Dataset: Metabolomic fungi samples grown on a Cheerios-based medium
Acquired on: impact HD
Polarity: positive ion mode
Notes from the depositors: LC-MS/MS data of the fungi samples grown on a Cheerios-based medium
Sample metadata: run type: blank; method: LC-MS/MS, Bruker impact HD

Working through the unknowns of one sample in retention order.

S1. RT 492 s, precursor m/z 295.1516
[121.0893,5.5]
[123.0401,19.7]
[125.0954,8.5] "C8H13O+"
[135.1052,4.9]
[153.0904,5.4] "C9H13O2+"
[163.0733,8.8] "C8H12NaO2+"
[165.0527,10.1] "C7H10NaO3+"
[165.0882,7.5] "C8H14NaO2+"
[179.0673,65.4] "C8H12NaO3+"
[180.0720,7.0]
[180.1077,5.3]
[181.0849,9.6] "C10H13O3+"
[191.0724,5.3]
[193.1214,4.8] "C12H17O2+"
[195.0987,26.3] "C9H16NaO3+"
[205.0897,5.6]
[207.0992,23.1] "C10H16NaO3+ (C4H8O2 lost)"
[223.0924,9.0] "C10H16NaO4+ (C4H8O lost)"
[235.0978,15.6]
[235.1302,20.8] "C12H20NaO3+ (C2H4O2 lost)"
[236.0983,5.0]
[237.1118,100.0]
[238.1117,10.9]
[293.1356,28.5]
[295.1533,23.6] "precursor"
ID: Best ion formula, uncertain: C14H24NaO5+.
Possible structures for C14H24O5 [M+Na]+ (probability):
  0.16 1,2-bis[(4S)-2,2-dimethyl-1,3-dioxolan-4-yl]but-3-en-2-ol, C=CC(O)(CC1COC(C)(C)O1)C1COC(C)(C)O1
  0.84 other

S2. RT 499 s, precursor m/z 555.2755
[121.0610,18.4] "C6H10NaO+"
[122.0962,13.9]
[123.0415,100.0]
[137.0557,21.1]
[163.0717,19.5] "C8H12NaO2+"
[177.0892,20.7]
[179.0667,16.0] "C8H12NaO3+"
[181.0831,65.2] "C8H14NaO3+"
[193.0835,19.7] "C9H14NaO3+"
[195.0988,36.9] "C9H16NaO3+"
[197.0767,31.2] "C8H14NaO4+"
[209.0788,20.8]
[211.0929,19.8] "C9H16NaO4+"
[221.1172,13.1] "C13H17O3+"
[223.0909,14.6]
[235.1295,18.8] "C12H20NaO3+"
[237.1078,28.5] "C11H18NaO4+"
[249.1093,12.8] "C12H18NaO4+"
[251.1263,15.4]
[253.1017,16.1] "C20H13+"
[253.1395,14.9] "C12H22NaO4+"
[255.1225,21.9] "C13H19O5+"
[267.1194,16.1] "C12H20NaO5+"
[269.1346,14.3] "C12H22NaO5+"
[279.1180,13.3]
[281.1326,14.1] "C22H17+"
[295.1154,15.3]
[295.1501,35.9] "C14H24NaO5+"
[307.1527,15.3]
[309.1295,17.0] "C14H22NaO6+"
[311.1110,13.2]
[311.1463,18.3]
[313.1611,30.6] "C14H26NaO6+"
[323.1424,16.1]
[553.2559,13.6]
[555.2779,17.4] "precursor"
ID: Best ion formula, uncertain: C26H44NaO11+. This scan alone may not settle the call.

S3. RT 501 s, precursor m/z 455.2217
[121.0612,33.9] "C6H10NaO+"
[122.0950,26.7]
[123.0406,100.0]
[137.0575,45.8]
[164.0800,17.0]
[165.0509,37.7] "C7H10NaO3+"
[165.0875,16.7] "C8H14NaO2+"
[177.0866,17.3]
[179.0666,31.4] "C8H12NaO3+"
[179.1004,18.8]
[181.0823,43.7] "C8H14NaO3+"
[183.0629,21.9] "C7H12NaO4+"
[193.0819,71.5] "C9H14NaO3+"
[195.0987,37.0] "C9H16NaO3+"
[197.0773,23.0] "C8H14NaO4+"
[207.0988,35.4] "C10H16NaO3+"
[209.0789,75.9]
[223.0933,42.6] "C10H16NaO4+"
[225.0748,19.7]
[237.1068,65.7]
[249.1116,22.1] "C14H17O4+"
[251.0924,16.9]
[251.1215,27.1]
[253.1040,19.2] "C11H18NaO5+"
[255.1139,29.1]
[265.1039,18.3] "C12H18NaO5+"
[267.1180,61.4] "C12H20NaO5+"
[268.1240,18.8]
[295.1520,29.9]
[309.1682,22.4]
[311.1407,19.8]
[323.1460,32.4] "C15H24NaO6+"
[325.1553,20.5]
[365.1935,17.5]
[453.2441,20.3]
[455.2262,17.9] "precursor"
ID: Likely formula C21H36O9 ([M+Na]+, ion C21H36NaO9+).

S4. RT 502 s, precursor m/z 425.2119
[121.0613,21.8] "C6H10NaO+"
[123.0403,100.0]
[137.0549,20.7]
[151.0706,20.0]
[163.0723,12.3] "C8H12NaO2+"
[165.0505,15.0]
[165.0907,12.6] "C10H13O2+"
[177.0860,19.3]
[179.0673,26.0] "C8H12NaO3+"
[179.1028,15.8] "C9H16NaO2+"
[181.0827,33.2] "C8H14NaO3+"
[183.0611,22.9] "C7H12NaO4+"
[193.0823,35.0] "C9H14NaO3+"
[195.0976,23.0] "C9H16NaO3+"
[197.0757,13.4]
[209.0783,40.1]
[221.1145,15.2] "C11H18NaO3+"
[223.0934,51.6] "C10H16NaO4+"
[225.0715,12.2] "C9H14NaO5+"
[235.0961,11.5]
[235.1295,25.4] "C12H20NaO3+"
[237.1074,77.7] "C11H18NaO4+"
[238.1152,13.3]
[239.0873,15.9] "C10H16NaO5+"
[251.1219,14.8]
[255.1192,20.6] "C11H20NaO5+"
[265.1028,11.4] "C12H18NaO5+"
[267.1191,14.7] "C12H20NaO5+"
[293.1299,13.5]
[295.1467,46.4]
[307.1506,13.9] "C15H24NaO5+"
[336.1869,11.9]
[351.1739,14.1]
[423.1928,23.2]
[423.2291,15.9]
[425.2116,23.7] "precursor"
ID: Likely formula C20H34O8 ([M+Na]+, ion C20H34NaO8+). This scan alone may not settle the call.

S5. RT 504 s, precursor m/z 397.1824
[121.0599,12.0]
[123.0411,67.8]
[137.0565,11.1]
[139.0726,12.8] "C6H12NaO2+"
[164.0799,20.2]
[179.1020,17.8]
[180.1085,14.4]
[181.0845,19.0]
[183.0638,18.8]
[191.0650,12.0]
[193.0819,39.3] "C9H14NaO3+"
[194.0859,19.7]
[195.1005,29.4] "C11H15O3+"
[197.0796,18.2]
[205.0855,24.4] "C12H13O3+"
[207.0986,36.2] "C10H16NaO3+"
[208.0998,12.8]
[209.0788,100.0]
[219.1074,10.9]
[221.1155,17.2]
[223.0952,37.9]
[235.0938,11.5] "C11H16NaO4+"
[235.1275,27.3]
[237.1106,37.8]
[239.0890,11.3]
[249.1070,23.7]
[251.0937,14.2]
[251.1234,14.5] "C12H20NaO4+"
[255.1224,14.4] "C13H19O5+"
[267.1184,50.0] "C12H20NaO5+"
[269.1341,21.2] "C12H22NaO5+"
[323.1454,21.2] "C15H24NaO6+ (C3H6O2 lost)"
[394.3452,14.2]
[395.1677,13.0]
[395.2047,30.2]
[397.1814,31.6] "precursor"
ID: Likely formula C18H30O8 ([M+Na]+, ion C18H30NaO8+). This scan alone may not settle the call.

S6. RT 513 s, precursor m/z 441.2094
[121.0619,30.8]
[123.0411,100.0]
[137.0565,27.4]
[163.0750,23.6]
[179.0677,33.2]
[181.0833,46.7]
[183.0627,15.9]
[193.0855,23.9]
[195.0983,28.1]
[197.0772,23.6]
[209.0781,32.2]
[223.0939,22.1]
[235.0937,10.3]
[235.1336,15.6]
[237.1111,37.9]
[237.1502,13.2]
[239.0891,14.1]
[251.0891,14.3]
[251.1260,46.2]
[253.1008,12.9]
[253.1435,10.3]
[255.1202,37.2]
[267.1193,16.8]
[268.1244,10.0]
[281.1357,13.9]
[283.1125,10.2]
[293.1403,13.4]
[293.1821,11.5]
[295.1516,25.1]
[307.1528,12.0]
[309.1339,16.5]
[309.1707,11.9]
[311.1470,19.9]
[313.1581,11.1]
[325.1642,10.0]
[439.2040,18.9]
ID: Likely magnesium adduct ion: MgC17H34N2O8Na+.

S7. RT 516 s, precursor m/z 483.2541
[121.0620,38.6] "C6H10NaO+"
[122.0952,46.8]
[123.0420,100.0]
[124.0458,21.7]
[137.0556,38.5]
[163.0692,17.5]
[165.0515,24.2] "C7H10NaO3+"
[179.0679,27.6] "C8H12NaO3+"
[181.0841,50.4]
[193.0838,49.4] "C9H14NaO3+"
[195.0636,16.4]
[195.0997,53.9]
[197.0782,35.0] "C8H14NaO4+"
[207.0996,16.4]
[209.0786,63.2]
[221.1210,20.8]
[223.0999,34.1]
[235.1325,35.2] "C14H19O3+"
[237.1103,55.5]
[239.0877,24.9] "C10H16NaO5+"
[249.1134,16.0] "C14H17O4+"
[251.0870,20.4]
[251.1242,16.3] "C12H20NaO4+"
[253.1049,21.9]
[253.1405,18.3] "C12H22NaO4+"
[255.1222,22.9] "C13H19O5+"
[267.1191,20.2] "C12H20NaO5+"
[277.1385,18.7] "C14H22NaO4+"
[281.1342,17.7] "C13H22NaO5+"
[293.1348,16.9] "C14H22NaO5+"
[295.1539,42.3] "C16H23O5+"
[323.1455,15.9] "C15H24NaO6+"
[335.1817,17.9] "C17H28NaO5+"
[351.1763,21.5] "C17H28NaO6+"
[481.2533,23.7]
[483.2514,29.6] "precursor"
ID: Best ion formula, uncertain: C23H40NaO9+. This scan alone may not settle the call.

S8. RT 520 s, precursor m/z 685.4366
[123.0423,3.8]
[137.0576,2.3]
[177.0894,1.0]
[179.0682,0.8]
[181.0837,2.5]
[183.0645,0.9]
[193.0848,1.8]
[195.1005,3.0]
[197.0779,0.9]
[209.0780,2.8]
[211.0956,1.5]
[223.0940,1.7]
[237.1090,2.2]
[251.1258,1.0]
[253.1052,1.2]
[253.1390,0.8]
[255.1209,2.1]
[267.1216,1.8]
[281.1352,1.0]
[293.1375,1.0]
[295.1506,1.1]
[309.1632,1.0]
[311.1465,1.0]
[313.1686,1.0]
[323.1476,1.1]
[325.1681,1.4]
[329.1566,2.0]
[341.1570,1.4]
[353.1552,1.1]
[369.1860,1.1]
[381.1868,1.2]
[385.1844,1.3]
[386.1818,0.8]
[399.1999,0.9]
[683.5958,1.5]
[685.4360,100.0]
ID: Ion formula C42H63NaO4P+; adduct and structure open. Another ion of the same compound would help confirm this.

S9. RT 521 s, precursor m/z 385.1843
[121.0620,27.4] "C6H10NaO+"
[123.0406,49.2]
[125.0203,15.9] "C4H6NaO3+"
[137.0578,23.8]
[138.0640,12.3]
[139.0390,5.7] "C7H7O3+"
[163.0737,10.6]
[164.0800,11.1]
[165.0500,11.6]
[165.0862,5.4]
[177.0889,6.4] "C9H14NaO2+"
[179.0686,11.4]
[179.1047,13.3] "C9H16NaO2+"
[181.0502,5.8] "C9H9O4+"
[181.0836,16.7] "C8H14NaO3+"
[183.0638,40.5]
[184.0629,7.0]
[193.0850,7.0] "C11H13O3+"
[195.0973,15.6] "C9H16NaO3+"
[197.0786,18.3] "C8H14NaO4+"
[197.1139,9.1] "C9H18NaO3+"
[209.0789,9.9]
[211.0941,9.8] "C9H16NaO4+"
[223.0941,14.1] "C10H16NaO4+"
[225.0730,6.6] "C9H14NaO5+"
[237.1089,19.7] "C11H18NaO4+"
[251.0902,5.8] "C11H16NaO5+"
[251.1213,7.8]
[253.1072,11.2]
[255.1210,100.0]
[267.1226,5.9] "C14H19O5+"
[269.1359,6.9]
[295.1546,9.0] "C16H23O5+ (CH7NaO3 lost)"
[311.1444,7.0] "C14H24NaO6+ (C3H6O2 lost)"
[383.2060,7.6]
[385.1829,10.2] "precursor"
ID: Best ion formula, uncertain: C17H30NaO8+.

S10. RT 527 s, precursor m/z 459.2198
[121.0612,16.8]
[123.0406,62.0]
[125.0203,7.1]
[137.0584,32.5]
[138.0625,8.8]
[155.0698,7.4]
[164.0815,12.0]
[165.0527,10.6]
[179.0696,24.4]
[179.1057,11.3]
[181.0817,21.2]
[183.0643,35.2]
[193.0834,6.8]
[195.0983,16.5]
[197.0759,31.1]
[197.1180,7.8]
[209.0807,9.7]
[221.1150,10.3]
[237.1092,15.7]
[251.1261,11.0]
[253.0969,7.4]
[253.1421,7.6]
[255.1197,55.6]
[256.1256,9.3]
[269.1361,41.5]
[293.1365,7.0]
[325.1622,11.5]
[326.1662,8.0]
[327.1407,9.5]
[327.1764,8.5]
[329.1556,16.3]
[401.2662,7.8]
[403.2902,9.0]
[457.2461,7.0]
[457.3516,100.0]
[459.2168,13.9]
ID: Likely magnesium adduct ion: MgC16H38N3O8Cl+.

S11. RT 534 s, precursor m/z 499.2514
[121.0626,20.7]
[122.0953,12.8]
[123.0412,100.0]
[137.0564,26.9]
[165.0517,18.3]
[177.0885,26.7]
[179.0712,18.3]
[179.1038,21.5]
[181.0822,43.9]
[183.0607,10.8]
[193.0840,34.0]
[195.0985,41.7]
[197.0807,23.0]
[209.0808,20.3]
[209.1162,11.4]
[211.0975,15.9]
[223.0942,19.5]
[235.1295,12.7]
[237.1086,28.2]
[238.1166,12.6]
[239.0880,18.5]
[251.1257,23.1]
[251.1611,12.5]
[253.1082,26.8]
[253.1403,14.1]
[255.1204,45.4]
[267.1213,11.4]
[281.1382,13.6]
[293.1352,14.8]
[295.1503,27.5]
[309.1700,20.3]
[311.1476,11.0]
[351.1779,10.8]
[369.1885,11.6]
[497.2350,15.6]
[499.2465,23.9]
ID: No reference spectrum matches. Candidate ion formulas, none certain: C23H40NaO10+ (100% of fragment height).

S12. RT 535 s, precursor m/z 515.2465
[121.0623,22.1]
[123.0406,100.0]
[135.0777,15.8]
[137.0578,37.6]
[163.0707,15.0] "C5H11N2O4+"
[165.0535,19.2] "C9H9O3+"
[177.0891,25.5]
[179.0696,30.7] "C10H11O3+"
[181.0838,99.6] "C6H9N6O+"
[183.0612,16.8]
[193.0839,26.6] "C7H9N6O+"
[195.0657,16.5]
[195.0990,42.8] "C7H11N6O+"
[197.0798,41.4] "C10H13O4+"
[209.0801,41.5]
[211.0949,19.0]
[221.1165,16.9] "C13H17O3+"
[223.0922,32.8]
[235.1304,18.5]
[237.1120,39.1]
[239.0895,21.3]
[251.0902,17.7]
[253.1066,24.2]
[253.1406,17.6]
[255.1188,52.7]
[267.1217,17.5]
[269.1329,20.3]
[271.1150,15.9]
[283.1169,16.1]
[295.1546,28.4] "C16H23O5+"
[309.1673,18.2]
[311.1455,23.5]
[321.1647,15.3]
[325.1592,17.6]
[383.2115,22.1] "C14H31N4O8+"
[385.1841,23.0]
ID: Best ion formula, uncertain: C21H35N6O9+. This spectrum alone may not be enough to confirm it.

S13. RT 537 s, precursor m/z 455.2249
[121.0638,30.6] "C8H9O+"
[123.0419,100.0]
[125.0199,16.3] "C4H6NaO3+"
[137.0549,32.9]
[163.0692,13.1]
[165.0512,15.7] "C7H10NaO3+"
[165.0896,18.8]
[177.0932,24.0]
[179.0703,16.0] "C10H11O3+"
[179.1041,19.5] "C9H16NaO2+"
[181.0837,62.0] "C8H14NaO3+"
[183.0618,32.0] "C7H12NaO4+"
[191.0661,13.5] "C9H12NaO3+"
[193.0830,28.0] "C9H14NaO3+"
[195.0985,23.6] "C9H16NaO3+"
[197.0777,22.5] "C8H14NaO4+"
[207.0989,25.0] "C10H16NaO3+"
[209.0792,58.7]
[211.0959,14.3] "C11H15O4+"
[221.1180,17.7] "C13H17O3+"
[223.0923,25.8] "C10H16NaO4+"
[237.1096,16.7] "C11H18NaO4+"
[249.1108,16.6]
[251.0898,14.2] "C11H16NaO5+"
[251.1235,12.8] "C12H20NaO4+"
[253.1406,21.0] "C12H22NaO4+"
[255.1207,33.0]
[265.1357,13.2]
[267.1207,40.9]
[269.1310,14.0]
[295.1531,25.2]
[309.1302,16.1] "C14H22NaO6+"
[325.1639,42.3]
[341.1614,16.8] "C17H25O7+"
[453.2073,17.5]
[455.2256,38.8] "precursor"
ID: Likely formula C21H36O9 ([M+Na]+, ion C21H36NaO9+). This scan alone may not settle the call.

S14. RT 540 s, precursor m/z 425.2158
[121.0634,21.4]
[123.0425,100.0]
[124.0461,16.2]
[137.0582,22.1]
[151.0724,15.4] "C7H12NaO2+"
[153.0520,13.6] "C6H10NaO3+"
[163.0740,13.9] "C10H11O2+"
[177.0894,22.5]
[179.0689,37.9]
[179.1050,25.4]
[181.0834,34.5] "C8H14NaO3+"
[183.0632,38.7] "C7H12NaO4+"
[193.0841,33.4]
[195.0992,38.0] "C9H16NaO3+"
[207.0976,17.2] "C10H16NaO3+"
[209.0799,27.1]
[221.1134,17.9] "C11H18NaO3+"
[223.0952,38.8]
[235.0907,14.8]
[235.1314,28.9]
[237.1114,84.5] "C13H17O4+"
[251.1272,14.3] "C14H19O4+"
[253.1417,12.3]
[255.1197,18.7] "C11H20NaO5+"
[265.1035,12.6] "C12H18NaO5+"
[267.1198,16.1] "C12H20NaO5+"
[277.1413,20.7] "C14H22NaO4+"
[293.1344,15.6] "C14H22NaO5+"
[295.1516,19.2]
[297.1345,15.5] "C15H21O6+"
[335.1842,11.9]
[349.1616,11.8]
[365.1952,16.4]
[423.1971,22.8]
[423.2398,22.3]
[425.2181,34.1] "precursor"
ID: Best ion formula, uncertain: C20H34NaO8+. This scan alone may not settle the call.

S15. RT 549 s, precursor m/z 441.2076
[121.0618,41.5] "C6H10NaO+"
[123.0410,100.0]
[137.0573,45.9]
[138.0633,19.9]
[163.0767,14.3]
[165.0512,26.9] "C7H10NaO3+"
[177.0872,14.4] "C9H14NaO2+"
[179.0681,24.4] "C8H12NaO3+"
[179.1040,11.9] "C9H16NaO2+"
[181.0818,34.6] "C8H14NaO3+"
[183.0621,26.1] "C7H12NaO4+"
[193.0811,21.1]
[195.0977,28.1] "C9H16NaO3+"
[197.0782,21.2] "C8H14NaO4+"
[209.0782,39.1]
[211.0943,17.6]
[221.1111,11.6]
[223.0907,24.3]
[235.1296,37.8] "C12H20NaO3+"
[237.1095,73.5] "C11H18NaO4+"
[237.1452,27.1] "C12H22NaO3+"
[239.0913,21.0] "C12H15O5+"
[251.0862,11.5]
[251.1242,40.6] "C12H20NaO4+"
[253.1013,28.2]
[253.1391,15.9] "C12H22NaO4+"
[255.1221,43.7] "C13H19O5+"
[267.1173,29.6]
[283.1146,19.4] "C12H20NaO6+"
[293.1691,15.8]
[295.1524,24.2]
[309.1305,14.9] "C14H22NaO6+"
[381.1865,13.8] "C18H30NaO7+ (C2H4O2 lost)"
[439.1921,11.2]
[439.2277,37.3]
[441.2118,26.9] "precursor"
ID: Likely formula C20H34O9 ([M+Na]+, ion C20H34NaO9+). This scan alone may not settle the call.

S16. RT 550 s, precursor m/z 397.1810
[121.0622,48.0] "C6H10NaO+"
[123.0412,39.3]
[124.0489,17.2]
[137.0563,30.6]
[163.0724,21.9] "C8H12NaO2+"
[165.0559,17.1]
[179.0673,45.8] "C8H12NaO3+"
[179.1040,14.9] "C9H16NaO2+"
[181.0460,14.8] "C7H10NaO4+"
[181.0830,68.7] "C8H14NaO3+"
[183.0634,16.4]
[191.0665,22.6] "C9H12NaO3+"
[193.0831,49.7] "C9H14NaO3+"
[195.0975,18.3] "C9H16NaO3+"
[197.0779,25.1] "C8H14NaO4+"
[205.0818,27.0] "C10H14NaO3+"
[207.1007,52.6] "C12H15O3+"
[209.0764,100.0]
[210.0838,20.4]
[221.1120,19.4]
[223.0960,56.0] "C12H15O4+"
[225.0753,18.6] "C11H13O5+"
[237.1075,38.7] "C11H18NaO4+"
[239.0883,15.1] "C10H16NaO5+"
[249.1085,15.1] "C12H18NaO4+"
[251.1265,22.0]
[253.1062,17.0]
[255.1204,24.8]
[265.1025,28.4] "C12H18NaO5+"
[267.1183,60.2] "C12H20NaO5+"
[307.1512,17.8]
[329.1616,19.7] "C16H25O7+ (C2H5NaO lost)"
[337.1606,24.8] "C16H26NaO6+ (C2H4O2 lost)"
[394.3480,14.9]
[395.1840,21.6]
[397.1836,47.4] "precursor"
ID: Likely formula C18H30O8 ([M+Na]+, ion C18H30NaO8+). This scan alone may not settle the call.

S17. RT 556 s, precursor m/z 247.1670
[107.0617,10.2]
[124.0867,100.0] "C6H10N3+"
[125.0911,7.0]
[148.0873,23.3] "C8H10N3+ (C4H9N3 lost)"
[165.1131,7.3] "C8H13N4+ (C4H6N2 lost)"
ID: Best ion formula, uncertain: C12H19N6+.

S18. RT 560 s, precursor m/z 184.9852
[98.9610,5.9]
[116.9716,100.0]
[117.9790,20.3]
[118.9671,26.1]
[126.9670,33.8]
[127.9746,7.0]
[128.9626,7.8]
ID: Likely inorganic or metal-containing ion.
